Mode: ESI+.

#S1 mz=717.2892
313.143 = 10000 C19H21O4+; 225.127 = 2222 C16H17O+; 295.131 = 1794; 314.149 = 1260; 359.149 = 1142 C20H23O6+; 253.124 = 1012; 171.081 = 844 C12H11O+; 267.138 = 658 C18H19O2+; 341.144 = 608 C13H25O10+; 163.075 = 602 C10H11O2+
Assignment: Tentative composition C40H45O12+. (p = 0.67). Retention time: 4.3 min.
Structure candidates for C20H22O6 [2M+H]+, most likely first: CC12CC(c3ccoc3)OC(=O)C1CCC13COC(=O)C1CC(=O)CC23: 13%; other: 87%

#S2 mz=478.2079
131.049 = 10000 C9H7O+; 179.070 = 2708 C10H11O3+; 161.058 = 2291; 163.076 = 2085 C10H11O2+; 351.124 = 1742; 133.063 = 985; 147.043 = 978 C9H7O2+; 291.105 = 934; 103.054 = 706 C8H7+; 217.086 = 661 C13H13O3+
Assignment: Tentatively COc1cc(C(O)C(COC(C)=O)Oc2ccc(C=CCOC(C)=O)cc2OC)ccc1O (C24H28O9, [M+NH4]+). (p = 0.52). Retention time: 5.1 min.
Structure candidates for C24H28O9 [M+NH4]+, most likely first: COc1cc(C(O)C(COC(C)=O)Oc2ccc(C=CCOC(C)=O)cc2OC)ccc1O: 52%; COc1cc(C(O)C(COC(C)=O)Oc2ccc(C=CCOC(C)=O)cc2)cc(OC)c1O: 3%; other: 45%

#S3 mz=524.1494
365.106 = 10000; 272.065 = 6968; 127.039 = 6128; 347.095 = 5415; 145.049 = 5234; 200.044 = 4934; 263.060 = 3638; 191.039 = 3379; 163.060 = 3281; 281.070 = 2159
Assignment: Neutral losses: C12H20O10 to 200.044. Fragments with one fitting formula: 127.039 C6H7O3+. Retention time: 0.4 min.

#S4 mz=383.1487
323.129 = 10000 C20H19O4+ loss of C2H4O2; 291.101 = 9800 C19H15O3+ loss of C3H8O3; 263.107 = 7324 C18H15O2+; 293.082 = 4841 C18H13O4+ loss of C4H10O2; 248.083 = 4490 C17H12O2+•; 292.106 = 3984; 277.084 = 3799; 276.078 = 3513 C18H12O3+•; 231.081 = 2896 C17H11O+; 308.107 = 2551
Assignment: Likely formula C22H22O6 ([M+H]+, ion C22H23O6+). (p = 0.78). Retention time: 4.6 min.
Structure candidates, most likely first: COc1cc(-c2c(C)c(COC(C)=O)cc3cc(OC)c(O)cc23)ccc1O as [M+H]+ (in silico): 7%; COc1cc(C2Oc3c(OC)cc(C=CCO)cc3C2COC(C)=O)ccc1O as [M+H-H2O]+ (in silico): 3%; other: 90%

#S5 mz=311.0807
156.077 = 10000 C6H10N3O2+; 156.012 = 3928 C6H6NO2S+; 108.045 = 3501 C6H6NO+; 92.050 = 1820 C6H6N+; 311.081 = 1799 C12H15N4O4S+ (precursor); 245.103 = 1248 C12H13N4O2+ loss of H2O2S; 173.058 = 948; 155.068 = 918; 154.061 = 916 C6H8N3O2+; 218.023 = 844 C6H8N3O4S+ loss of C6H7N
Assignment: [M+H]+ of C12H14N4O4S, probably Sulfadimethoxine, COc1cc(NS(=O)(=O)c2ccc(N)cc2)nc(OC)n1. Class: Benzene and substituted derivatives. (p = 0.79). Retention time: 0.4 min.
Structure candidates for C12H14N4O4S [M+H]+, most likely first: Sulfadimethoxine, COc1cc(NS(=O)(=O)c2ccc(N)cc2)nc(OC)n1: 79%; sulphamoprine, COc1cc(OC)nc(NS(=O)(=O)c2ccc(N)cc2)n1: 9%; Sulfadoxine, COc1ncnc(NS(=O)(=O)c2ccc(N)cc2)c1OC: 5%; other: 7%

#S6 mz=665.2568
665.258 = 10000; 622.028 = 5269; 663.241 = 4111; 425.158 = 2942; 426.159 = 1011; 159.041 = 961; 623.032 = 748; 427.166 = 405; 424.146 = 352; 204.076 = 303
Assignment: Likely formula C34H42O12 ([M+Na]+, ion C34H42NaO12+). Retention time: 5.3 min.

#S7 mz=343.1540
157.100 = 10000 C12H13+; 183.117 = 5430 C14H15+; 201.128 = 3718 C14H17O+; 105.069 = 3672 C8H9+; 143.084 = 3457; 159.115 = 3159; 155.084 = 3125; 181.101 = 3003 C14H13+; 145.100 = 2935; 169.102 = 2808 C13H13+
Assignment: Likely formula C20H22O5 ([M+H]+, ion C20H23O5+). (p = 0.87). Retention time: 5.3 min.

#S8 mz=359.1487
121.029 = 10000 C7H5O2+; 225.128 = 6885 C16H17O+; 171.081 = 4065 C12H11O+; 253.121 = 2471 C17H17O2+; 143.084 = 1869; 313.144 = 1736 C19H21O4+ loss of CH2O2; 157.103 = 1539; 295.133 = 1511 C19H19O3+ loss of CH2O2 + H2O; 163.076 = 1406 C10H11O2+; 145.063 = 1301
Assignment: Likely formula C20H22O6 ([M+H]+, ion C20H23O6+). (p = 0.90). Retention time: 4.2 min.

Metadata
Source given for the study: food metagenome
Instrument: maXis
Preparation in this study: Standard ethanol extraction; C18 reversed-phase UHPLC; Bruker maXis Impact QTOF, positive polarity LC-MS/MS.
Extract: ethanol
Method: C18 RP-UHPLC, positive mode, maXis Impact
Project: GFOP - Food - Plate11 grain nut
